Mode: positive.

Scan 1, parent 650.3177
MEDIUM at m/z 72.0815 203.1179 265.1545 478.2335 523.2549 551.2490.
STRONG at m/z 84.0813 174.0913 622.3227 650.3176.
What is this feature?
Small ions: 174.0913 C11H12NO+, 84.0813 C5H10N+. Often a marker: 84.0813 (lysine or pipecolate immonium); isomers are possible. Collision energy 27.5.

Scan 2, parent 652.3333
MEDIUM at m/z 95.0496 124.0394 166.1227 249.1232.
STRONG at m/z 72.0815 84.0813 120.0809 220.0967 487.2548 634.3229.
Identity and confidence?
Small ions: 166.1227 C10H16NO+, 124.0394 C6H6NO2+, 120.0809 C8H10N+, 95.0496 C6H7O+, 84.0813 C5H10N+. Often a marker: 120.0809 (phenylalanine immonium), 84.0813 (lysine or pipecolate immonium); isomers are possible. Collision energy 27.5.

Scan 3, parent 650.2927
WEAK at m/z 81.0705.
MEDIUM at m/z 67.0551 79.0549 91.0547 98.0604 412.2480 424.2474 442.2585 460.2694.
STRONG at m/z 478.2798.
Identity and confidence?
Small ions: 98.0604 C5H8NO+, 91.0547 C7H7+. Tentative formulas, best first: C34H45NNaO10+, score 0.25. Collision energy 27.5.

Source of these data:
Study organism: Passiflora edulis
MS platform: Q Exactive
Dataset: Reference metabolome of Passiflora edulis, several tissues, redundant spectra removed
